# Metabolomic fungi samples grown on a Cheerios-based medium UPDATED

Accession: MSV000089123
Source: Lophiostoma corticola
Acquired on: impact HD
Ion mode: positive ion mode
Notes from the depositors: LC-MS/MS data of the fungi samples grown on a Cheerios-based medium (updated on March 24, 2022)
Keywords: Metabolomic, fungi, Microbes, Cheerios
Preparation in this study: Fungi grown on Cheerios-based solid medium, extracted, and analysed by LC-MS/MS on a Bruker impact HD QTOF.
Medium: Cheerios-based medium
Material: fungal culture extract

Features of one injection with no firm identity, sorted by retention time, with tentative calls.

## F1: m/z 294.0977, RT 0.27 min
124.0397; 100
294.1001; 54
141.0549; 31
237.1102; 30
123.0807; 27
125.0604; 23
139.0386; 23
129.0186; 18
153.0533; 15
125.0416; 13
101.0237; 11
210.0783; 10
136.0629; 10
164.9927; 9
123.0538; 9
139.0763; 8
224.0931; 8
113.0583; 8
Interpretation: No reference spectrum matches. Formula: undetermined. Small ions: 141.0549 C7H9O3+, 129.0186 C5H5O4+, 125.0604 C7H9O2+, 124.0397 C6H6NO2+, 101.0237 C4H5O3+.

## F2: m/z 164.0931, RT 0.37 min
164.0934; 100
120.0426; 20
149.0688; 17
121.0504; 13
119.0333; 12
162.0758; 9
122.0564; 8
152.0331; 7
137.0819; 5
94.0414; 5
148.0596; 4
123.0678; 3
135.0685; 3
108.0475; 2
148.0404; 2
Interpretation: Best ion formula, uncertain: C7H10N5+. This spectrum alone may not be enough to confirm it. (p = 0.69).
Peak assignments: m/z 120.0426 C5H4N4+• | m/z 121.0504 C5H5N4+ (C2H5N lost) | m/z 137.0819 C6H9N4+ (HCN lost) | m/z 149.0688 C6H7N5+• | m/z 164.0934 precursor
Candidates for C7H9N5 [M+H]+, with the chance of each: 6-dimethylaminopurine, CN(C)c1ncnc2nc[nH]c12 (42%) | something else (58%)

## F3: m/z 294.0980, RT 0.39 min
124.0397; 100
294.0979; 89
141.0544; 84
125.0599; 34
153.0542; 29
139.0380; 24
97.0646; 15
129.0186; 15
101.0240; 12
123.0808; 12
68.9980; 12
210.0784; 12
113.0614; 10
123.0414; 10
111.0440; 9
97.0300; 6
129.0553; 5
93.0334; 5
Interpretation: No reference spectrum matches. Formula: undetermined. Small ions: 129.0186 C5H5O4+, 125.0599 C7H9O2+, 124.0397 C6H6NO2+, 111.0440 C6H7O2+, 101.0240 C4H5O3+, 97.0646 C6H9O+.

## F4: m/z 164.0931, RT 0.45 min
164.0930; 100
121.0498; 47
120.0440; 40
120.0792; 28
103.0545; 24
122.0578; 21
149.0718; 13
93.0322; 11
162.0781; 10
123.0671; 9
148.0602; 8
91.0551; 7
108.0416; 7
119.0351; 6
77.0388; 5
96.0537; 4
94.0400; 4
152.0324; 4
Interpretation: Best ion formula, uncertain: C7H10N5+. This spectrum alone may not be enough to confirm it.

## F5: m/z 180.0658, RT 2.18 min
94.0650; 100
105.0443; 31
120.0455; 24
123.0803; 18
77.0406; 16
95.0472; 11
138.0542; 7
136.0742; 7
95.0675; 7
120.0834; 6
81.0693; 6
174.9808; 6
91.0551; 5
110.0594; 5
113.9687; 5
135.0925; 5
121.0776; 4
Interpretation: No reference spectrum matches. Formula: undetermined. Losses from the precursor: C2H4O2 to 120.0455, C3H2O3 to 94.0650. Small ions: 105.0443 C6H5N2+, 94.0650 C6H8N+, 81.0693 C6H9+.

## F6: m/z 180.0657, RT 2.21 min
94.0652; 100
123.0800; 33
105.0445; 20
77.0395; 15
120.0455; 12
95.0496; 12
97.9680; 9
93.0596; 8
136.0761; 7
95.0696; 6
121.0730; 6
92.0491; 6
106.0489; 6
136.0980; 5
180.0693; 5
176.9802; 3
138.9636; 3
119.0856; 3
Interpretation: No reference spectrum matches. Formula: undetermined. Losses from the precursor: C2H4O2 to 120.0455, C3H2O3 to 94.0652. Small ions: 136.0761 C8H10NO+, 105.0445 C6H5N2+, 95.0496 C6H7O+, 94.0652 C6H8N+, 92.0491 C6H6N+.

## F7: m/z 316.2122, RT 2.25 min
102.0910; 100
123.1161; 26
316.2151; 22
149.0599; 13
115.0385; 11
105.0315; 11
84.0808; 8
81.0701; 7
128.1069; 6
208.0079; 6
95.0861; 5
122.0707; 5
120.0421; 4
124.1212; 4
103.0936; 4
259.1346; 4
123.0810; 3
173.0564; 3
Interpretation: Ion C16H30NO5+, likely [M+H]+ of C16H29NO5; structure open. Class: Fatty Acyls. (p = 0.88).
Peak assignments: m/z 81.0701 C6H9+ | m/z 84.0808 C5H10N+ | m/z 95.0861 C7H11+ | m/z 102.0910 C5H12NO+ | m/z 115.0385 C5H7O3+ | m/z 123.1161 C9H15+ | m/z 128.1069 C7H14NO+ | m/z 149.0599 C9H9O2+ | m/z 316.2151 precursor
Candidates for C16H29NO5 [M+H]+, with the chance of each: COC(=O)CCC(=O)OCCN1C(C)(C)CC(O)CC1(C)C (11%) | CC1(C)CC(OC(=O)CCCC(=O)O)CC(C)(C)N1CCO (in silico) (3%) | COC(=O)CCC(=O)OC1CC(C)(C)N(CCO)C(C)(C)C1 (in silico) (3%) | something else (83%)

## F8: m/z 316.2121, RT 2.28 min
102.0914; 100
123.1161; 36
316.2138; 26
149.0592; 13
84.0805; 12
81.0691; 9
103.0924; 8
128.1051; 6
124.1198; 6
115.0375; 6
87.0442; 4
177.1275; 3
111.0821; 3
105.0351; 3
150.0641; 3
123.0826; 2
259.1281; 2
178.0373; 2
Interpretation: Ion C16H30NO5+, likely [M+H]+ of C16H29NO5; structure open. This scan alone may not settle the call. (p = 0.83).
Peak assignments: m/z 81.0691 C6H9+ | m/z 84.0805 C5H10N+ | m/z 87.0442 C4H7O2+ | m/z 102.0914 C5H12NO+ | m/z 123.1161 C9H15+ | m/z 149.0592 C9H9O2+ | m/z 316.2138 precursor
Candidates for C16H29NO5 [M+H]+, with the chance of each: COC(=O)CCC(=O)OCCN1C(C)(C)CC(O)CC1(C)C (17%) | COC(=O)CCC(=O)OC1CC(C)(C)N(CCO)C(C)(C)C1 (in silico) (4%) | something else (79%)

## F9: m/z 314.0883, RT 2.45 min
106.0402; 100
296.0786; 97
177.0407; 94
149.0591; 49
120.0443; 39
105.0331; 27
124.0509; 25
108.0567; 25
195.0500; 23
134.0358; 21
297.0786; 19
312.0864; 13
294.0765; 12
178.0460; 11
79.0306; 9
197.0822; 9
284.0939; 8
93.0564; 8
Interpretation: [M+H]+ of C14H11N5O4, probably 4-[(2,4-dioxo-1H-pteridin-6-yl)methylamino]benzoic acid, O=C(O)c1ccc(NCc2cnc3[nH]c(=O)[nH]c(=O)c3n2)cc1. Class: Pteridines and derivatives. (p = 0.72).
Peak assignments: m/z 105.0331 C7H5O+ benzoyl | m/z 106.0402 C5H4N3+ | m/z 108.0567 C7H8O+• | m/z 120.0443 C7H6NO+ | m/z 124.0509 C5H6N3O+ | m/z 134.0358 C6H4N3O+ | m/z 149.0591 C9H9O2+ | m/z 177.0407 C7H5N4O2+ (piece *Cc1cnc2[nH]c(=O)[nH]c(=O)c2n1) | m/z 197.0822 C11H9N4+ | m/z 296.0786 C14H10N5O3+ (H2O lost)
Candidates for C14H11N5O4 [M+H]+, with the chance of each: 4-[(2,4-dioxo-1H-pteridin-6-yl)methylamino]benzoic acid, O=C(O)c1ccc(NCc2cnc3[nH]c(=O)[nH]c(=O)c3n2)cc1 (72%) | something else (28%)

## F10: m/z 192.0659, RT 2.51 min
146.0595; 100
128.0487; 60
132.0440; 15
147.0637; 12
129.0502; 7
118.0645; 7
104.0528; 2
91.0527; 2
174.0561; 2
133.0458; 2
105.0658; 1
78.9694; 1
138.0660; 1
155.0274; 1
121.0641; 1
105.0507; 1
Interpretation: Ion C10H10NO3+, likely [M+H]+ of C10H9NO3; structure open. This scan alone may not settle the call. (p = 0.93).
Peak assignments: m/z 118.0645 C8H8N+ (C2H2O3 lost) | m/z 128.0487 C9H6N+ (CH2O2 + H2O lost) | m/z 132.0440 C8H6NO+ (C2H4O2 lost) | m/z 146.0595 C9H8NO+ (CH2O2 lost)
Candidates for C10H9NO3 [M+H]+, with the chance of each: (2-oxo-2,3-dihydro-1H-indol-3-yl)acetic acid, O=C(O)CC1C(O)=Nc2ccccc21 (20%) | 3-oxo-2,4-dihydro-1H-quinoline-2-carboxylic acid, O=C(O)C1Nc2ccccc2CC1=O (6%) | 2-oxo-1,2,3,4-tetrahydroquinoline-4-carboxylic acid, O=C(O)C1CC(O)=Nc2ccccc21 (3%) | 5-hydroxyindole-3-acetic acid, O=C(O)Cc1c[nH]c2ccc(O)cc12 (3%) | something else (68%)

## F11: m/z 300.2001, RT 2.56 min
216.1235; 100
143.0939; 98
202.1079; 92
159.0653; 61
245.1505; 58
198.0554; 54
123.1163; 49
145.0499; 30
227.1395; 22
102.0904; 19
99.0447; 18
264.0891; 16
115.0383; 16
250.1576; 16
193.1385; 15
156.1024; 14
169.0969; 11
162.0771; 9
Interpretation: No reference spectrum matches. Formula: undetermined. Small ions: 156.1024 C8H14NO2+, 123.1163 C9H15+, 99.0447 C5H7O2+.

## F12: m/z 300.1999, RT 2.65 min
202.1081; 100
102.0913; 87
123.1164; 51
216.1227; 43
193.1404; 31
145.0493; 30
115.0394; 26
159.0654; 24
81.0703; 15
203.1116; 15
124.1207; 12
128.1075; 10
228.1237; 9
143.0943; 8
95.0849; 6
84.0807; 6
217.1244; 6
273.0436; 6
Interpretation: Probably not a sample metabolite as such: magnesium adduct ion, MgC12H31NO4Na+. (p = 0.56)

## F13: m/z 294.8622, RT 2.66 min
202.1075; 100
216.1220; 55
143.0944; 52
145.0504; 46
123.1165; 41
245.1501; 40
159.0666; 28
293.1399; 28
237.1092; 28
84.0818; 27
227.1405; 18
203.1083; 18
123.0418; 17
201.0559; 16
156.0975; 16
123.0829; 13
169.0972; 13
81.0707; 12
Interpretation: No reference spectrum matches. Formula: undetermined.

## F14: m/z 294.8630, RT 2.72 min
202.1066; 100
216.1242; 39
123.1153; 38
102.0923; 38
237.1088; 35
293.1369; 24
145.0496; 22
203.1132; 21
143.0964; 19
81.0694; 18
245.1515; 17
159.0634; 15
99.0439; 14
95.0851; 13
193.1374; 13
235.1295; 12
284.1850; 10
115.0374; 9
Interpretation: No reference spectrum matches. Formula: undetermined. Small ions: 81.0694 C6H9+.

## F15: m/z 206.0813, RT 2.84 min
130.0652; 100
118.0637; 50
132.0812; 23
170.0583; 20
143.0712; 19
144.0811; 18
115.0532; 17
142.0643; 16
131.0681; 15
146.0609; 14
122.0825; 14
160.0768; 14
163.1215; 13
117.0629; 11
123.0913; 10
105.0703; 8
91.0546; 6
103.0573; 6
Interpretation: Best ion formula, uncertain: C11H12NO3+. Another ion of the same compound would help confirm this.

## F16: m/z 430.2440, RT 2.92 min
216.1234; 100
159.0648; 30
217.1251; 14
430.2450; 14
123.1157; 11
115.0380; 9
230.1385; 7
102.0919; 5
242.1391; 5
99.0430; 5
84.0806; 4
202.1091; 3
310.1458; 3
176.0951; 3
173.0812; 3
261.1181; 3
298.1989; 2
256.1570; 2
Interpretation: [M+H]+ of C21H35NO8, probably COC(=O)CCC(=O)OCCN1C(C)(C)CC(OC(=O)CCC(=O)OC)CC1(C)C. (p = 0.77).
Peak assignments: m/z 102.0919 C5H12NO+ | m/z 159.0648 C7H11O4+ (piece *CCOC(=O)CCC(=O)OC) | m/z 216.1234 C10H18NO4+ | m/z 230.1385 C11H20NO4+ | m/z 242.1391 C12H20NO4+ | m/z 430.2450 precursor
Candidates for C21H35NO8 [M+H]+, with the chance of each: COC(=O)CCC(=O)OCCN1C(C)(C)CC(OC(=O)CCC(=O)OC)CC1(C)C (77%) | something else (23%)

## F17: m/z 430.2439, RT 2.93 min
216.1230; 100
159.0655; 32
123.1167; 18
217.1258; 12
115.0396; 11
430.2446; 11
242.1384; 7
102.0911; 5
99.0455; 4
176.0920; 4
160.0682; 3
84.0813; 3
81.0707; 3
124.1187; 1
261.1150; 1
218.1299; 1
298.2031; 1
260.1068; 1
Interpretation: [M+H]+ of C21H35NO8, probably COC(=O)CCC(=O)OCCN1C(C)(C)CC(OC(=O)CCC(=O)OC)CC1(C)C. (p = 0.78).
Peak assignments: m/z 102.0911 C5H12NO+ | m/z 115.0396 C5H7O3+ (piece *C(=O)CCC(=O)OC) | m/z 123.1167 C9H15+ | m/z 159.0655 C7H11O4+ (piece *CCOC(=O)CCC(=O)OC) | m/z 216.1230 C10H18NO4+ | m/z 242.1384 C12H20NO4+ | m/z 430.2446 precursor
Candidates for C21H35NO8 [M+H]+, with the chance of each: COC(=O)CCC(=O)OCCN1C(C)(C)CC(OC(=O)CCC(=O)OC)CC1(C)C (78%) | something else (22%)

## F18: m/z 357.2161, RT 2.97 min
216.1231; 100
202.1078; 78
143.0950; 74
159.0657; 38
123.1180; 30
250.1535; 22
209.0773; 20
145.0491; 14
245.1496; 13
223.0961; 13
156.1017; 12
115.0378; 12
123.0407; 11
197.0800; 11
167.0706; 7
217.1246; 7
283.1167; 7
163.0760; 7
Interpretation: Probably not a sample metabolite as such: magnesium adduct ion, MgC17H34N2O2Cl+. (p = 0.51)

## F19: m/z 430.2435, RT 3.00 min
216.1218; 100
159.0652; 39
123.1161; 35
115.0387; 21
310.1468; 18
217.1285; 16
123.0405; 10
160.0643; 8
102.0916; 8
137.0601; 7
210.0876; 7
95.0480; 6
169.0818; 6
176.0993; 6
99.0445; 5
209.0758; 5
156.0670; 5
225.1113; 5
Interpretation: Best ion formula, uncertain: C21H36NO8+. This scan alone may not settle the call.

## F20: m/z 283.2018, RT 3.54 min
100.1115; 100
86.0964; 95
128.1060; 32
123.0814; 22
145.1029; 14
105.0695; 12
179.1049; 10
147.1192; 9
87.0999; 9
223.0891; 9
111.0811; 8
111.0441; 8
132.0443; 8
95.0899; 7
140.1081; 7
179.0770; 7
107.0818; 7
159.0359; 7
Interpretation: Best ion formula, uncertain: C15H27N2O3+. (p = 0.84).
Peak assignments: m/z 86.0964 C5H12N+ | m/z 100.1115 C6H14N+ | m/z 105.0695 C8H9+ | m/z 107.0818 C3H11N2O2+ | m/z 111.0441 C6H7O2+ | m/z 111.0811 C7H11O+ | m/z 132.0443 C8H6NO+

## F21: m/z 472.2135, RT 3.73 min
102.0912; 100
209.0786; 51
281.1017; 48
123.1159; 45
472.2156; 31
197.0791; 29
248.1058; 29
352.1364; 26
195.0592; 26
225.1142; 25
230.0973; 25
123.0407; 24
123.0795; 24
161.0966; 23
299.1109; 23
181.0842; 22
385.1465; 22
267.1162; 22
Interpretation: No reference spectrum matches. Formula: undetermined. Small ions: 102.0912 C5H12NO+.

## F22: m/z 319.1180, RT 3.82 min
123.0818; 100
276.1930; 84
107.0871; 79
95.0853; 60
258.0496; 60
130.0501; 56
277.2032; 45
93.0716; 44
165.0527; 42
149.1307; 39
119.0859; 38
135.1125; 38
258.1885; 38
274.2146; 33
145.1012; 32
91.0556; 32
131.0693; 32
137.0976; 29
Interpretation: Composition C17H19O6+; not identified further. This scan alone may not settle the call. Some main peaks are unassigned, so the spectrum may be mixed.

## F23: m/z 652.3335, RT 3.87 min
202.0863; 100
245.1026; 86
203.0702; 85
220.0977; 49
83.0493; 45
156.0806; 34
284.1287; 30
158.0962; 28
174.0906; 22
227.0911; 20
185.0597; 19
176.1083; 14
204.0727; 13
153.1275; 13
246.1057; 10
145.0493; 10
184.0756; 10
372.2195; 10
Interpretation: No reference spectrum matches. Formula: undetermined. Small ions: 158.0962 C11H12N+, 156.0806 C11H10N+, 153.1275 C10H17O+, 83.0493 C5H7O+.

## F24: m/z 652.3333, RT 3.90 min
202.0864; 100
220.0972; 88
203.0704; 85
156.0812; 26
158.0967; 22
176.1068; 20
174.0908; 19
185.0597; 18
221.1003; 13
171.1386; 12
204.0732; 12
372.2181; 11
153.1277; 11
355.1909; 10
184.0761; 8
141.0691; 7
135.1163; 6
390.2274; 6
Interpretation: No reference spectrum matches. Formula candidates: C33H50NO12+ (89% of fragment height). The first would be C33H46O12 as [M+NH4]+. Assuming C33H50NO12+: assigned ions: 390.2274 C22H32NO5+, 372.2181 C22H30NO4+, 355.1909 C22H27O4+, 220.0972 C12H14NO3+, 203.0704 C12H11O3+, 202.0864 C12H12NO2+, 185.0597 C12H9O2+, 184.0761 C12H10NO+, 176.1068 C11H14NO+, 174.0908 C11H12NO+, 171.1386 C10H19O2+, 158.0967 C11H12N+, 156.0812 C11H10N+, 153.1277 C10H17O+, 141.0691 C11H9+, 135.1163 C10H15+.

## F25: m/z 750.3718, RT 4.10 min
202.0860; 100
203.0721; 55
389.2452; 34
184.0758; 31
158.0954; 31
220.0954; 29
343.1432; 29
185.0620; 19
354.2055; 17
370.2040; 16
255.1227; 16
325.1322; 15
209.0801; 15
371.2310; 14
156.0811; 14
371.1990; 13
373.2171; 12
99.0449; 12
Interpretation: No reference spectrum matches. Formula: undetermined. Small ions: 156.0811 C11H10N+.
